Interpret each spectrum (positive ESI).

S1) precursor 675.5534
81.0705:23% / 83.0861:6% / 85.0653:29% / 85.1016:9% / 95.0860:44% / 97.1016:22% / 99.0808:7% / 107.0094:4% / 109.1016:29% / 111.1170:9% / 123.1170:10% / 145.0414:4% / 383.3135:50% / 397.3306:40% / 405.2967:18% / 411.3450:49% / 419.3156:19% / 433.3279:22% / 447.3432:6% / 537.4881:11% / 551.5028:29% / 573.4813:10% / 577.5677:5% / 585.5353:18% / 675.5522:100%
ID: By mass alone: 123.1170 C9H15+, 111.1170 C8H15+, 109.1016 C8H13+, 99.0808 C6H11O+, 97.1016 C7H13+, 95.0860 C7H11+, 85.1016 C6H13+, 85.0653 C5H9O+, 83.0861 C6H11+, 81.0705 C6H9+. No confident formula. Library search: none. RT = 504 s

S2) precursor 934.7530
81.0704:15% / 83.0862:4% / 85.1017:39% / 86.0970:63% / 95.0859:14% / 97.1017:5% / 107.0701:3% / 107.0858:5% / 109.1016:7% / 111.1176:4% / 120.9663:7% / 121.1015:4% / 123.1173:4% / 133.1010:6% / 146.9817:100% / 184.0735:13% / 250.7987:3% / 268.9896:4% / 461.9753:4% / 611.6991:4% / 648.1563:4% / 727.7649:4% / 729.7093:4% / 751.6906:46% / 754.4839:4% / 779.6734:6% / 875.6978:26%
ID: By mass alone: 133.1010 C10H13+, 109.1016 C8H13+, 107.0858 C8H11+, 97.1017 C7H13+, 95.0859 C7H11+, 86.0970 C5H12N+, 85.1017 C6H13+, 81.0704 C6H9+. No confident formula. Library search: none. RT = 495 s

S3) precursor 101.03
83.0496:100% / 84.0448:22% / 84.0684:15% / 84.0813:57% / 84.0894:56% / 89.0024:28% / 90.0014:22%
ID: No confident formula. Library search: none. RT = 506 s

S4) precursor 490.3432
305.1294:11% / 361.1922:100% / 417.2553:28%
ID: No confident formula. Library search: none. RT = 488 s

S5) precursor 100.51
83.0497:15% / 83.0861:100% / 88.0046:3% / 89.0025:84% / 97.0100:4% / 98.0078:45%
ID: No confident formula. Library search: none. RT = 482 s

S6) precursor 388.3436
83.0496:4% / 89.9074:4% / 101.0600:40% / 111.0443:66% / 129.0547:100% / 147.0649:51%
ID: By mass alone: 111.0443 C6H7O2+, 101.0600 C5H9O2+. No confident formula. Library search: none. RT = 488 s

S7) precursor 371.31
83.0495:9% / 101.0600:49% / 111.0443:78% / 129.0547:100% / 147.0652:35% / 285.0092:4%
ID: By mass alone: 111.0443 C6H7O2+, 101.0600 C5H9O2+, 83.0495 C5H7O+. No confident formula. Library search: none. RT = 492 s

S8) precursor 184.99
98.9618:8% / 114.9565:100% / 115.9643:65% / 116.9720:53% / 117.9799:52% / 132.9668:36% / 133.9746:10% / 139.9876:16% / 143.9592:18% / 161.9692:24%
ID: Likely inorganic or metal-containing ion. RT = 491 s

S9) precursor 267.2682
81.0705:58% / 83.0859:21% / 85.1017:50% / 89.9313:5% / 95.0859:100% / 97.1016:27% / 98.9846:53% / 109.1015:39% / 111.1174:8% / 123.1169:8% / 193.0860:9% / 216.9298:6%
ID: By mass alone: 123.1169 C9H15+, 111.1174 C8H15+, 109.1015 C8H13+, 97.1016 C7H13+, 95.0859 C7H11+, 85.1017 C6H13+, 83.0859 C6H11+, 81.0705 C6H9+. No confident formula. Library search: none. RT = 498 s

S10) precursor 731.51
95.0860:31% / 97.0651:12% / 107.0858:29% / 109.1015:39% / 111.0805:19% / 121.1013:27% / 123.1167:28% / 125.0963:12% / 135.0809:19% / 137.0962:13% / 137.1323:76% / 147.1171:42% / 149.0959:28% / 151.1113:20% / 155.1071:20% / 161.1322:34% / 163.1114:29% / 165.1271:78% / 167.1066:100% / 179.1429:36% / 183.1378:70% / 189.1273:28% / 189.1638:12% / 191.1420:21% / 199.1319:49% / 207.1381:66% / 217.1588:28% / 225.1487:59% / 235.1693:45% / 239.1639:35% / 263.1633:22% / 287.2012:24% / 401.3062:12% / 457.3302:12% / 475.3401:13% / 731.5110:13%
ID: By mass alone: 161.1322 C12H17+, 155.1071 C9H15O2+, 147.1171 C11H15+, 137.1323 C10H17+, 137.0962 C9H13O+, 135.0809 C9H11O+, 125.0963 C8H13O+, 123.1167 C9H15+, 121.1013 C9H13+, 111.0805 C7H11O+, 109.1015 C8H13+, 107.0858 C8H11+, 97.0651 C6H9O+, 95.0860 C7H11+. No confident formula. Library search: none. RT = 501 s

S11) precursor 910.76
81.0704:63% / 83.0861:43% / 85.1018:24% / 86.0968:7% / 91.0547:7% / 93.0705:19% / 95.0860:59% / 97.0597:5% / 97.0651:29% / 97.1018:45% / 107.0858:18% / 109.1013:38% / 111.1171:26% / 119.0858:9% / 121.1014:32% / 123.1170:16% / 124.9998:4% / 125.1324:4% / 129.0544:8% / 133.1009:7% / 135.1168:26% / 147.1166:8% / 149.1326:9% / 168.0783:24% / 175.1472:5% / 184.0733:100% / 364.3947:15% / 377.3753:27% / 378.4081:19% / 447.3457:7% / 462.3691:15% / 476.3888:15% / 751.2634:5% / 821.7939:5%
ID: By mass alone: 149.1326 C11H17+, 147.1166 C11H15+, 135.1168 C10H15+, 133.1009 C10H13+, 123.1170 C9H15+, 121.1014 C9H13+, 119.0858 C9H11+, 111.1171 C8H15+, 109.1013 C8H13+, 107.0858 C8H11+, 97.1018 C7H13+, 97.0651 C6H9O+, 95.0860 C7H11+, 93.0705 C7H9+, 91.0547 C7H7+, 86.0968 C5H12N+, 85.1018 C6H13+, 83.0861 C6H11+, 81.0704 C6H9+. No confident formula. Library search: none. RT = 486 s

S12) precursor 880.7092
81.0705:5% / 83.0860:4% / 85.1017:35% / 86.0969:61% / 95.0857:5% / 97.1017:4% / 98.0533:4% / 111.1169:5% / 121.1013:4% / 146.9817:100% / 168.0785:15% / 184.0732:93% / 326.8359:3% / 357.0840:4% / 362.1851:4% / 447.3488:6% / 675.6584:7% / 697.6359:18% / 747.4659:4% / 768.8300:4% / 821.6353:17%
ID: By mass alone: 111.1169 C8H15+, 86.0969 C5H12N+, 85.1017 C6H13+. No confident formula. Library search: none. RT = 496 s

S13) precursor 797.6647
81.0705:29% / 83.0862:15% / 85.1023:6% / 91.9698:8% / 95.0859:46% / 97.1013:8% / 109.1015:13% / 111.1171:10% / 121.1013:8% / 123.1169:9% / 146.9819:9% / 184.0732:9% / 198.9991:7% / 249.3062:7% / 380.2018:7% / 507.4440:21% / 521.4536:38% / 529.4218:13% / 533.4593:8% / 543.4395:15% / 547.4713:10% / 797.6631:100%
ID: By mass alone: 123.1169 C9H15+, 121.1013 C9H13+, 111.1171 C8H15+, 109.1015 C8H13+, 97.1013 C7H13+, 95.0859 C7H11+, 83.0862 C6H11+, 81.0705 C6H9+. No confident formula. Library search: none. RT = 501 s

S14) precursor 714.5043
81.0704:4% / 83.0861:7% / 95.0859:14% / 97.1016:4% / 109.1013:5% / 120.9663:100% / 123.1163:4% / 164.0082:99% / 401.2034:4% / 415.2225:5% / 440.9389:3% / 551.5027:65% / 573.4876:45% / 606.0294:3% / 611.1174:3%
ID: By mass alone: 109.1013 C8H13+, 95.0859 C7H11+, 83.0861 C6H11+. No confident formula. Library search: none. RT = 484 s

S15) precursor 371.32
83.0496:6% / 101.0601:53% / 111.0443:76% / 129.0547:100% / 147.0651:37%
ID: By mass alone: 111.0443 C6H7O2+, 101.0601 C5H9O2+, 83.0496 C5H7O+. No confident formula. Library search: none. RT = 485 s

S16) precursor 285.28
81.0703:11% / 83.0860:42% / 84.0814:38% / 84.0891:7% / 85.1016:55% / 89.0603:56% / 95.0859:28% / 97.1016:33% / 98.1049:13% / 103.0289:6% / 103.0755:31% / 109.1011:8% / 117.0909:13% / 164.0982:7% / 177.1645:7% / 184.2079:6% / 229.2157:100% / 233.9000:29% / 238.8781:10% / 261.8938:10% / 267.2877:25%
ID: By mass alone: 103.0755 C5H11O2+, 97.1016 C7H13+, 89.0603 C4H9O2+, 85.1016 C6H13+, 84.0814 C5H10N+, 83.0860 C6H11+, 81.0703 C6H9+. Commonly read as 89.0603 (polyethylene glycol unit), 84.0814 (lysine or pipecolate immonium), though other structures fit. No confident formula. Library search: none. RT = 499 s

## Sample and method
Organism or sample type: Streptomyces albus
MS platform: Q Exactive
Preparation in this study: Grown on ISP2 agar for 6 days; extracted with butanol or methanol; analysed on a Q Exactive.
Time: 6 days
Extract: methanol
Medium: ISP2 agar
Strain: ATCC 21838
Title: Streptomyces albus ATCC 21838
